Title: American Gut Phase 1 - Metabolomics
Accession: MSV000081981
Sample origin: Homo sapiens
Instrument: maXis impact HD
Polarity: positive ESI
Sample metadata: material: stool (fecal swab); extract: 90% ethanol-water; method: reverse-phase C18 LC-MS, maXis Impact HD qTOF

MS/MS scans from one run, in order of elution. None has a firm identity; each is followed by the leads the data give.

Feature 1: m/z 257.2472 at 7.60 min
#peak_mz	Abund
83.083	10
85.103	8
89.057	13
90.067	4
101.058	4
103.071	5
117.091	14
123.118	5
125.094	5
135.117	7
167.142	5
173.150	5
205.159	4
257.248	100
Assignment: Ion formula C16H33O2+; adduct and structure open.

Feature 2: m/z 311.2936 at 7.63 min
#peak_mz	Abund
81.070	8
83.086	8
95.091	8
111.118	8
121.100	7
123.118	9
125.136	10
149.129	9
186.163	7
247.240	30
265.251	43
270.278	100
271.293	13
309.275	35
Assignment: Tentative composition C20H39O2+. Some main peaks are unassigned, so the spectrum may be mixed.

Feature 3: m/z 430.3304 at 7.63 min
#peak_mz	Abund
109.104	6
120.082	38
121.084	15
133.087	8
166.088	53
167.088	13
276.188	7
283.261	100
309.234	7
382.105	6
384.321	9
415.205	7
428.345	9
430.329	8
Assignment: Ion formula C27H44NO3+; adduct and structure open. This scan alone may not settle the call.

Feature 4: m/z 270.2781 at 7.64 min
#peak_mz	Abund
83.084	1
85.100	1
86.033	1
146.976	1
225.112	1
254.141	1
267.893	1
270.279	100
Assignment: Ion formula C17H36NO+; adduct and structure open. This scan alone may not settle the call.

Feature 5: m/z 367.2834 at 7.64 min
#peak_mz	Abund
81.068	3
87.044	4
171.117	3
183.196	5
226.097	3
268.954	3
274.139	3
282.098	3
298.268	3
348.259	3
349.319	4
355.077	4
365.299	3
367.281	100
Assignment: Tentative composition C20H40NaO4+. This scan alone may not settle the call.

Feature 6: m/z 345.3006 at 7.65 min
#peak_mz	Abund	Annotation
85.101	4
95.087	3
109.098	4
111.120	4
113.132	3
120.044	4
125.101	5
139.101	5
239.240	10
240.245	4
283.263	100	C18H35O2+ (loss of C2H6O2)
284.267	29
310.213	6
327.279	4
Assignment: Tentatively 2-(2-hydroxyethoxy)ethyl hexadecanoate, CCCCCCCCCCCCCCCC(=O)OCCOCCO or a related isomer (C20H40O4, [M+H]+). This scan alone may not settle the call.
Candidates for C20H40O4 [M+H]+, with the chance of each: 2-(2-hydroxyethoxy)ethyl hexadecanoate, CCCCCCCCCCCCCCCC(=O)OCCOCCO: 62%; none of these: 38%

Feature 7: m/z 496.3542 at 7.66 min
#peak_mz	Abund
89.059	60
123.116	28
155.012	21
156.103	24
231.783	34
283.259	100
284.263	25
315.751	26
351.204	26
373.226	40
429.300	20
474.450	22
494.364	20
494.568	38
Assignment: Fragments with one fitting formula: 123.116 C9H15+, 89.059 C4H9O2+.

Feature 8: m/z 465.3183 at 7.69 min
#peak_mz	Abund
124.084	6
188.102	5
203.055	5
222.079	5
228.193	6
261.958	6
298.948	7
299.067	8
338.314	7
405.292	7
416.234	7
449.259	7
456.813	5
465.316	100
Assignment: Tentative composition C27H45O6+. This scan alone may not settle the call.

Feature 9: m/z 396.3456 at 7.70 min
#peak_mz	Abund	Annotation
83.084	4
86.096	51	C5H12N+
95.091	5
114.872	4
123.117	3
132.101	100	C6H14NO2+
133.106	9
179.183	3
191.176	3
227.204	8
348.316	3
350.335	4
378.323	5
396.347	34	precursor
Assignment: A weak lead: FA 18:1 amide of leucine, C24H45NO3, [M+H]+. This scan alone may not settle the call.

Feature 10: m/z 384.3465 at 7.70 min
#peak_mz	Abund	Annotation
81.073	6
83.083	6
95.084	8	C7H11+
97.102	6	C7H13+
109.098	6
114.087	6
170.159	5
226.214	6
303.301	6
304.305	6
321.313	12	C22H41O+ (loss of CH5NO2)
338.340	100	C22H44NO+ (loss of CH2O2)
339.343	15
382.440	6
Assignment: C23H46NO3+; most likely C23H45NO3 as [M+H]+. No structure assigned.

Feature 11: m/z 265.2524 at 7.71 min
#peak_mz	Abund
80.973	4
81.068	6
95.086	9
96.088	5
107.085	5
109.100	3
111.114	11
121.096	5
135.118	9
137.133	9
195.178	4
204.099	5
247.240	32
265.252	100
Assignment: Ion formula C18H33O+; adduct and structure open.

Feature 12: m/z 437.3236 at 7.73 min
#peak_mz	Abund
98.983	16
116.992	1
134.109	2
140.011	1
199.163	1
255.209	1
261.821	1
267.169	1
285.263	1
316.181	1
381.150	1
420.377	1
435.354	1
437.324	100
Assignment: Tentative composition C24H46NaO5+. This ion alone may not settle the call.

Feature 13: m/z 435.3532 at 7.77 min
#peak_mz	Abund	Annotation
98.984	100
111.114	8
116.994	13
177.107	7
191.172	7
214.986	7
227.199	7	C14H27O2+
235.237	6
237.191	7
255.241	6	C15H31N2O+
263.030	7
283.262	12	C18H35O2+
284.273	8
433.292	8
Assignment: Tentatively 2-amino-6-(octadecanoylamino)hexanoic acid, CCCCCCCCCCCCCCCCCC(=O)NCCCCC(N)C(=O)O or a related isomer (C24H48N2O3, [M+Na]+). This scan alone may not settle the call.
Candidates for C24H48N2O3 [M+Na]+, with the chance of each: 2-amino-6-(octadecanoylamino)hexanoic acid, CCCCCCCCCCCCCCCCCC(=O)NCCCCC(N)C(=O)O: 64%; none of these: 36%

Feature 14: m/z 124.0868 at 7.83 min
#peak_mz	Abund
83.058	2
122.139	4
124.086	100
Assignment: Ion formula C6H10N3+; adduct and structure open. This scan alone may not settle the call.

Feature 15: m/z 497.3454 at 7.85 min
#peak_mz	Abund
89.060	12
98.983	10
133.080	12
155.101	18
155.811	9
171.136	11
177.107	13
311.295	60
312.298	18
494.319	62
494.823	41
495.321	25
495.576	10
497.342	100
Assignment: Tentative composition C28H49O7+. This scan alone may not settle the call. Some main peaks are unassigned, so the spectrum may be mixed.

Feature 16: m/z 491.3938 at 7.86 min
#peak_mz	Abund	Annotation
89.059	15
95.085	6	C7H11+
109.100	6	C8H13+
155.098	7
177.106	5
199.167	5
227.196	5
265.061	8
297.279	30	C19H37O2+
298.274	10
311.293	100	C20H39O2+
312.296	7
367.240	5
489.322	5
Assignment: Tentative composition C27H55O7+.
Candidates for C27H54O7 [M+H]+, with the chance of each: 2-[2,3-bis(2-hydroxyethoxy)propoxy]ethyl octadecanoate, CCCCCCCCCCCCCCCCCC(=O)OCCOCC(COCCO)OCCO: 15%; none of these: 85%

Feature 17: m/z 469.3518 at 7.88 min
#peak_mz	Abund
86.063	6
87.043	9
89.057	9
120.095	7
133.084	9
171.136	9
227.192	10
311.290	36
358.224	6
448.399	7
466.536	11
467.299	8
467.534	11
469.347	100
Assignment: Fragments with one fitting formula: 87.043 C4H7O2+.

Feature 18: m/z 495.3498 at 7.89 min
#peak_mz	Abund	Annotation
87.044	3
89.059	23
124.079	2
133.085	24
134.089	3
155.099	3
175.095	2
177.112	19
199.128	2
221.141	5
265.164	3
311.294	100	C20H39O2+
312.297	21
313.299	4
Assignment: Tentative composition C32H47O4+. This scan alone may not settle the call.

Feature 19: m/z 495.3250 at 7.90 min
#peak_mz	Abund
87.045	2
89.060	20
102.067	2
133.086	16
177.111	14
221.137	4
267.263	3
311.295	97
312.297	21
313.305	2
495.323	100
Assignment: Fragments with one fitting formula: 89.060 C4H9O2+.

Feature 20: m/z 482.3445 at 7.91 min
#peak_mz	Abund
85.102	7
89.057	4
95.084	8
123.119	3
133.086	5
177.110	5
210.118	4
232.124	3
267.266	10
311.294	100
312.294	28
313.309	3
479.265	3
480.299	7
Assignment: Fragments with one fitting formula: 95.084 C7H11+.

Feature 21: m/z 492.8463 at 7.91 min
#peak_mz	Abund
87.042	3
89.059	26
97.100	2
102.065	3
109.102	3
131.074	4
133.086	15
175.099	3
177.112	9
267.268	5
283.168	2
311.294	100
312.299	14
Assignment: Fragments with one fitting formula: 89.059 C4H9O2+.

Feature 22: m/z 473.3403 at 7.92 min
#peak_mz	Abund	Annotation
87.042	3
89.060	33
97.099	3
102.067	3
109.100	4	C8H13+
112.123	2
133.085	22
134.085	3
137.135	3
177.113	12
221.139	3
267.268	2
311.295	100	C20H39O2+
312.298	25
Assignment: Tentatively Phylloquinone, CC(=CCC1=C(C)C(=O)c2ccccc2C1=O)CCCC(C)CCCC(C)CCCC(C)C or a related isomer (C31H46O2, [M+Na]+). This scan alone may not settle the call.
Candidates for C31H46O2 [M+Na]+, with the chance of each: Phylloquinone, CC(=CCC1=C(C)C(=O)c2ccccc2C1=O)CCCC(C)CCCC(C)CCCC(C)C: 51%; none of these: 49%

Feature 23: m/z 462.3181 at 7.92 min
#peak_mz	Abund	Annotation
89.059	14
95.084	5
122.064	4
133.082	7
177.119	5
227.187	3
243.002	3
254.146	4
268.277	5
297.078	3
311.293	100	C20H39O2+
312.297	29
329.183	3
377.213	4
Assignment: Tentative composition C27H44NO5+. This scan alone may not settle the call.

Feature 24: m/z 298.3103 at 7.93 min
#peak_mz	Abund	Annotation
83.083	4
116.108	4
137.128	5
157.978	8
256.263	40	C16H34NO+ (loss of C3H6)
257.268	9
258.275	3
258.288	4
281.115	3
298.310	100	precursor
Assignment: C19H40NO+; most likely C19H39NO as [M+H]+. No structure assigned. This scan alone may not settle the call.

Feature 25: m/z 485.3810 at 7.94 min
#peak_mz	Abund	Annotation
89.061	4
95.085	6	C7H11+
97.064	5	C6H9O+
109.101	3	C8H13+
133.088	7
166.089	6
249.133	5	C11H21O6+
311.252	6
311.295	79	C20H39O2+
312.296	13
371.246	4
482.391	4
483.325	5
485.382	100	precursor
Assignment: Tentative composition C28H53O6+. This scan alone may not settle the call.
Candidates for C28H52O6 [M+H]+, with the chance of each: C=C(C)C(=O)OCCOCCOCCOC(=O)CCCCCCCCCCCCCCCCC: 15%; none of these: 85%

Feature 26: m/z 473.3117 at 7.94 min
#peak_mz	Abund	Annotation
87.041	10
89.057	29
90.059	7
102.068	6
117.084	7
133.085	33
155.098	5
177.111	16
221.136	14
253.066	6
311.294	99	C20H39O2+
312.303	18
471.324	13
473.307	100	precursor
Assignment: Tentative composition C25H45O8+. This scan alone may not settle the call.

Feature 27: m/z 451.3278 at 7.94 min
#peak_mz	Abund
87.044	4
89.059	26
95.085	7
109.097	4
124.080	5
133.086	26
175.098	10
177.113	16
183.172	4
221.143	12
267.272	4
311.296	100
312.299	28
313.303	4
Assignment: Fragments with one fitting formula: 95.085 C7H11+, 89.059 C4H9O2+.

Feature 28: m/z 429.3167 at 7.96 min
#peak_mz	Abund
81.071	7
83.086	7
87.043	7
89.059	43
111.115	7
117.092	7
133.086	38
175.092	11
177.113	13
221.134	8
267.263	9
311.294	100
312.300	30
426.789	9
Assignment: Fragments with one fitting formula: 89.059 C4H9O2+, 87.043 C4H7O2+, 83.086 C6H11+.

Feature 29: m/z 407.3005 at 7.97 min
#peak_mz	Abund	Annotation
83.084	8
87.040	10
89.059	29	C4H9O2+
100.120	10
133.086	25
149.132	8	C11H17+
155.181	7
191.176	8
212.045	8
216.976	10
255.226	8
267.272	15
311.293	100	C20H39O2+ (loss of CH4O5)
382.785	9
Assignment: Tentative composition C21H43O7+.
Candidates for C21H42O7 [M+H]+, with the chance of each: 2-(octoxymethyl)-1,4,7,10,13,16-hexaoxacyclooctadecane, CCCCCCCCOCC1COCCOCCOCCOCCOCCO1: 7%; CCCCCCCCCOCCOCCOCCOCCOCCOC(C)=O (in silico): 4%; none of these: 89%
